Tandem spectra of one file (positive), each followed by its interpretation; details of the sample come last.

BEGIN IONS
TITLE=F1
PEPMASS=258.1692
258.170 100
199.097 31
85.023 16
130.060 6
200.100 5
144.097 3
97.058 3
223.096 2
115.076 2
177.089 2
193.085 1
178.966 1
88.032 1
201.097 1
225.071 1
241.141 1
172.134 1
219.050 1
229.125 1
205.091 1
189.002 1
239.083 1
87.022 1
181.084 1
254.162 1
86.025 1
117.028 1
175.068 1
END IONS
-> Best ion formula, uncertain: C13H24NO4+. (p = 0.57). tR 138 s.
Peaks:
- 258.170 = C13H24NO4+ precursor
- 199.097 = C10H15O4+ loss of C3H9N
- 177.089 = C11H13O2+ loss of C2H11NO2
- 115.076 = C6H11O2+

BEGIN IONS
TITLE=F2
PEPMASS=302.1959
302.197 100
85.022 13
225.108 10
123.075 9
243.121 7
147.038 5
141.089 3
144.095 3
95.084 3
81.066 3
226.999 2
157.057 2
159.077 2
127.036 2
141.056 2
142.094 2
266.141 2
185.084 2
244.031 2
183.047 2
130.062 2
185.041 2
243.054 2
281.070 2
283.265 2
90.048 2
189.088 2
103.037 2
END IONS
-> Precursor loses C3H9N to 243.121. Low-mass fragments fit 103.037 C4H7O3+. Formula: undetermined. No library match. tR 126 s.

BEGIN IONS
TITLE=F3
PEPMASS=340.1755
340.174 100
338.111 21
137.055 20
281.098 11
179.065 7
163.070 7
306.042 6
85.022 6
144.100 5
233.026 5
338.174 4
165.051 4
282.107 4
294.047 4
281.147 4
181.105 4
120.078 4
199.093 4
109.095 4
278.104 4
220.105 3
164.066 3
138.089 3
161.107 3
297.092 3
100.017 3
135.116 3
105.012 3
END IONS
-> Best ion formula, uncertain: C17H26NO6+. A better scan would help confirm this. tR 139 s.

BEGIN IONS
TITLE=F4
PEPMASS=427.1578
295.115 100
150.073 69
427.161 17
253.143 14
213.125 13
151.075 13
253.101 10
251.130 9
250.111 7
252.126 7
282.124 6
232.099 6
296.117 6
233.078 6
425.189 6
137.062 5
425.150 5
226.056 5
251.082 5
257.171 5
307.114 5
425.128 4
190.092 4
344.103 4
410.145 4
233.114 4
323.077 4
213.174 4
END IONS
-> Best ion formula, uncertain: C16H23N6O8+. (p = 0.58). tR 137 s.
Candidates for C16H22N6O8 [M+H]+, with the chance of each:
- 0.39 CC(O)C(NC(=O)N(C)c1ncnc2c1ncn2C1OC(CO)C(O)C1O)C(=O)O
- 0.07 CN(C(=O)NC1OCC(O)C1O)c1ncnc2c1ncn2C1OC(CO)C(O)C1O
- 0.54 something else
Peaks:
- 252.126 = C14H14N5+
- 251.130 = C15H15N4+
- 250.111 = C7H16N5O5+
- 190.092 = C5H12N5O3+

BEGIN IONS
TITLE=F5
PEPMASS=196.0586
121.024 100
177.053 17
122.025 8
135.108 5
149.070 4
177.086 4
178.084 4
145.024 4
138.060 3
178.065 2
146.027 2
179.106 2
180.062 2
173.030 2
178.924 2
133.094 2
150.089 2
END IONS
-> Best ion formula, uncertain: C9H10NO4+. A better scan would help confirm this. Some main peaks are unassigned, so the spectrum may be mixed. tR 136 s.

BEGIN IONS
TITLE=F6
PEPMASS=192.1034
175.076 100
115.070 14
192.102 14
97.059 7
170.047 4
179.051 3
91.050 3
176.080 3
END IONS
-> Ion formula C8H18NO2S+; adduct and structure open. A better scan would help confirm this. tR 131 s.

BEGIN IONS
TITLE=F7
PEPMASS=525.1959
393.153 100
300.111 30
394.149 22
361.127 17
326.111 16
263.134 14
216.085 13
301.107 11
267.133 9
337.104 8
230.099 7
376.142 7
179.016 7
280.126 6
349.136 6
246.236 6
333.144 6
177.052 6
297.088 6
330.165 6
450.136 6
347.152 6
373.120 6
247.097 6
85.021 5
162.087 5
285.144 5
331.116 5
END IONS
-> Best ion formula, uncertain: C21H29N6O10+. (p = 0.56). tR 140 s.
Candidates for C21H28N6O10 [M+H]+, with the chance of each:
- 0.22 COC(=O)NC(C(=O)OC)C(O)Cc1c(C)nc2n(C)c3c(ncn3C3OC(CO)C(O)C3O)c(=O)n12
- 0.78 something else
Peaks:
- 373.120 = C15H21N2O9+
- 330.165 = C14H24N3O6+
- 297.088 = C16H13N2O4+
- 263.134 = C9H19N4O5+
- 162.087 = C5H12N3O3+

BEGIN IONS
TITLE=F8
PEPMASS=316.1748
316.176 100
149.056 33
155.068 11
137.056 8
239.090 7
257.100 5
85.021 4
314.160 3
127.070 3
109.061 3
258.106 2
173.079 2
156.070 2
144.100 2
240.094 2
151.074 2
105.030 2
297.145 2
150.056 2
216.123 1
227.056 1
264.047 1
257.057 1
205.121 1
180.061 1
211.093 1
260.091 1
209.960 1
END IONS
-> Best ion formula, uncertain: C15H26NO6+. A better scan would help confirm this. tR 125 s.

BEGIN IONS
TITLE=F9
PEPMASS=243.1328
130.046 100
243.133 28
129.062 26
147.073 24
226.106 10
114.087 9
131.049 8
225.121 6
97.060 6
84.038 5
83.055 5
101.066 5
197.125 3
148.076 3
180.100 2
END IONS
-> C11H19N2O4+; most likely C11H18N2O4 as [M+H]+. No structure assigned. Some main peaks are unassigned, so the spectrum may be mixed. tR 134 s.

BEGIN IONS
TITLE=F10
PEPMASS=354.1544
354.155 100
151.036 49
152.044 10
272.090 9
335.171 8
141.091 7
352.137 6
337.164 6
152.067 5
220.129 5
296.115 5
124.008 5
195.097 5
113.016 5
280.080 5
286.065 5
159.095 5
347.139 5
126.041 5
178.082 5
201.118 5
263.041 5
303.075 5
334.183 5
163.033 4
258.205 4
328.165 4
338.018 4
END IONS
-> Best ion formula, uncertain: C17H24NO7+. A better scan would help confirm this. tR 131 s.

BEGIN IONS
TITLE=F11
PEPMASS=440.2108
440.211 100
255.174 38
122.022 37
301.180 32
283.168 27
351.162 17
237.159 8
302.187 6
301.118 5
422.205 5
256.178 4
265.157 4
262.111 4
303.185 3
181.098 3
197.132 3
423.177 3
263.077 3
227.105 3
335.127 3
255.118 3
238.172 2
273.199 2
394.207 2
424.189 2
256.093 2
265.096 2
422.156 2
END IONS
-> Best ion formula, uncertain: C22H34NO6S+. (p = 0.68). tR 139 s.
Peaks:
- 440.211 = C22H34NO6S+ precursor
- 423.177 = C22H31O6S+ loss of NH3
- 394.207 = C21H32NO4S+ loss of CH2O2
- 351.162 = C19H27O4S+ loss of C3H7NO2
- 335.127 = C18H23O4S+
- 283.168 = C19H23O2+
- 265.157 = C19H21O+
- 262.111 = C11H20NO4S+
- 255.174 = C18H23O+
- 227.105 = C15H15O2+
- 197.132 = C15H17+
- 122.022 = C6H4NO2+

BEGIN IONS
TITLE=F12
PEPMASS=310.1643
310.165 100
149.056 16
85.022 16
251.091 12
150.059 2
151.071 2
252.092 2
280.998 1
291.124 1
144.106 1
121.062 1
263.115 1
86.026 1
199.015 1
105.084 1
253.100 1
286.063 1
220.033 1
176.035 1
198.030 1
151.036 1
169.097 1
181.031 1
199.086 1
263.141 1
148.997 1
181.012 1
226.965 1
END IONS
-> Best ion formula, uncertain: C16H24NO5+. A better scan would help confirm this. tR 135 s.

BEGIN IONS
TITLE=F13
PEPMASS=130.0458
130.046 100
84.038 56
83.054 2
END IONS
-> Best ion formula, uncertain: C6H6F2N+. A better scan would help confirm this. (p = 0.80). tR 129 s.

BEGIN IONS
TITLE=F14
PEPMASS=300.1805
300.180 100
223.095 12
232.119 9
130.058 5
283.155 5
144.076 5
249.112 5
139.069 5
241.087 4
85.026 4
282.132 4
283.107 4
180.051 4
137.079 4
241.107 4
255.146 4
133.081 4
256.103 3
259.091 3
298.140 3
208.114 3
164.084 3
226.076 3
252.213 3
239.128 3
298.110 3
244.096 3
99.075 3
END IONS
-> Ion formula C15H26NO5+; adduct and structure open. This ion alone may not settle the call. tR 138 s.

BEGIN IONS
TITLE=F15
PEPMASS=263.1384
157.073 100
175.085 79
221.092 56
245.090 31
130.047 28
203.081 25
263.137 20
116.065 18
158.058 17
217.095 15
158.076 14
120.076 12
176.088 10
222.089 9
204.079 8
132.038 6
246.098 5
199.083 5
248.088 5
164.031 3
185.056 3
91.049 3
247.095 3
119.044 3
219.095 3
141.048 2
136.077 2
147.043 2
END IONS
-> Best ion formula, uncertain: C14H19N2O3+. (p = 0.51). tR 133 s.
Peaks:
- 263.137 = C14H19N2O3+ precursor
- 221.092 = C11H13N2O3+ loss of C3H6
- 217.095 = C12H13N2O2+ loss of C2H6O
- 203.081 = C11H11N2O2+ loss of C3H8O
- 175.085 = C10H11N2O+ loss of C4H8O2
- 158.058 = C10H8NO+

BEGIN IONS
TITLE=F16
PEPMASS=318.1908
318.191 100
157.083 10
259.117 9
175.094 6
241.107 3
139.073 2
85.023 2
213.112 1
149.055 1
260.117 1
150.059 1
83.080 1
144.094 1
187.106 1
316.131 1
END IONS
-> Ion formula C15H28NO6+; adduct and structure open. (p = 1.00). tR 138 s.
Peaks:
- 318.191 = C15H28NO6+ precursor
- 259.117 = C12H19O6+ loss of C3H9N
- 241.107 = C12H17O5+ loss of C3H11NO
- 213.112 = C11H17O4+
- 175.094 = C8H15O4+
- 139.073 = C8H11O2+

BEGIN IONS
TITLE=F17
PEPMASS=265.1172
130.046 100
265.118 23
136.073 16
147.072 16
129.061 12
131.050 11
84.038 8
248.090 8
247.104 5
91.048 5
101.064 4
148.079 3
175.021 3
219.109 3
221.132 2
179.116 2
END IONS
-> [M+H]+ of C13H16N2O4: Phenylacetylglutamine, NC(=O)CCC(NC(=O)Cc1ccccc1)C(=O)O. Some main peaks are unassigned, so the spectrum may be mixed. tR 127 s.

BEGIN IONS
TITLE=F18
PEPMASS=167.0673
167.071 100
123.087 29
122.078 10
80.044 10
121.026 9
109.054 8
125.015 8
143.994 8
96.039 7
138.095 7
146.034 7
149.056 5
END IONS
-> Precursor loses H2O to 149.056, C2H6O to 121.026. Formula: undetermined. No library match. tR 128 s.

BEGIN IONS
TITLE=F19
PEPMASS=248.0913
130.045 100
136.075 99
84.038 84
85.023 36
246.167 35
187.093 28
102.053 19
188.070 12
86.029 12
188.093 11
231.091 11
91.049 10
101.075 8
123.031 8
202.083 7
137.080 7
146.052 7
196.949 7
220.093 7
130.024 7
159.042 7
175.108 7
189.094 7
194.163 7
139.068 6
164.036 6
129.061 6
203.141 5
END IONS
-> Best ion formula, uncertain: C13H14NO4+. A better scan would help confirm this. tR 129 s.

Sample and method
Source: Homo sapiens
Acquired on: maXis
Study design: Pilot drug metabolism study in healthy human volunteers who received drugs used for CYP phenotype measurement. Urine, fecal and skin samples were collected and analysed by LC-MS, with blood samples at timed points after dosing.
Material: urine
Clinical group: healthy
Project: DrugMetabolism
